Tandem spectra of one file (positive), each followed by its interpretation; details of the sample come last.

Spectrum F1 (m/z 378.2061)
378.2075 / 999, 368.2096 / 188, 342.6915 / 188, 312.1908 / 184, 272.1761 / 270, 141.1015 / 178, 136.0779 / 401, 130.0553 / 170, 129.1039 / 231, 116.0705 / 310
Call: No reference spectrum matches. Formula: undetermined. Small ions: 116.0705 C5H10NO2+. Retention 1.9 min.

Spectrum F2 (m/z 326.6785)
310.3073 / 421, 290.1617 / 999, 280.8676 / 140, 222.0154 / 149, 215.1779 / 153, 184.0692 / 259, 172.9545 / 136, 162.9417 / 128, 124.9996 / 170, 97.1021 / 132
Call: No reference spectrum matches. Formula: undetermined. Retention 4.7 min.

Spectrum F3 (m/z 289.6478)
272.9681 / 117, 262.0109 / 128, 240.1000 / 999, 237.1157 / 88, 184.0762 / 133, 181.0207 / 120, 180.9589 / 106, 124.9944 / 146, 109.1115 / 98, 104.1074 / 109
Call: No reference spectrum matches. Formula: undetermined. Retention 4.5 min.

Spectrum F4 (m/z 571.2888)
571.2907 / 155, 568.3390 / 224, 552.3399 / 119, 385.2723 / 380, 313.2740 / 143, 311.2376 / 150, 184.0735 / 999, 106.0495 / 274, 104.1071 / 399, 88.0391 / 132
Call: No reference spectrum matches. Formula: undetermined. Small ions: 106.0495 C3H8NO3+, 104.1071 C5H14NO+, 88.0391 C3H6NO2+. Possible markers: 104.1071 (choline). Retention 4.3 min.

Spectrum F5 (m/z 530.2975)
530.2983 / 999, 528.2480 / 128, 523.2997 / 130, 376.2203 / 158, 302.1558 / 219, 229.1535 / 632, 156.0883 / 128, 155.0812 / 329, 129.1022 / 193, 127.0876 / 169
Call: Ion formula probably C27H40N5O6+. Retention 2.3 min.

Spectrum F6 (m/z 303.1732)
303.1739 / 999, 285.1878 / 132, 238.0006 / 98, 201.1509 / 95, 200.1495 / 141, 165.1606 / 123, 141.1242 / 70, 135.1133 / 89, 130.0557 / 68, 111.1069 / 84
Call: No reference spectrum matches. Formula: undetermined. Small ions: 135.1133 C5H15N2O2+. Retention 3.2 min.

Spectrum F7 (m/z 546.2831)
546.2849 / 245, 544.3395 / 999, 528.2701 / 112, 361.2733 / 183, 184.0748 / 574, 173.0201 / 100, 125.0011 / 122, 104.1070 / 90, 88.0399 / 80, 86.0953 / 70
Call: Composition C26H45NO9P+; not identified further. Retention 4.2 min.

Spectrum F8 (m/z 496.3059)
479.3037 / 148 C30H41NO4+•, 478.2962 / 999 C30H40NO4+ (H2O lost), 460.2865 / 124, 387.1735 / 88, 380.0056 / 62, 354.2780 / 64 C24H36NO+ (C6H6O4 lost), 339.2701 / 62, 337.2727 / 124 C21H37O3+ (C9H5NO2 lost), 297.8098 / 95, 219.9890 / 64
Call: Ion C30H42NO5+, likely [M+H]+ of C30H41NO5; structure open. Retention 3.2 min.
Structure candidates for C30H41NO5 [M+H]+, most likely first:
- zoanthamine, CC1=CC(=O)C2C(C)C(=O)C3C(C)(CC45OC(=O)CC3(C)C4(C)CCC34CC(C)CC(CN35)O4)C2C1: 38%
- not listed: 62%

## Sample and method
Source: Mus musculus
MS platform: maXis
Data set: CalTech murine model autism study
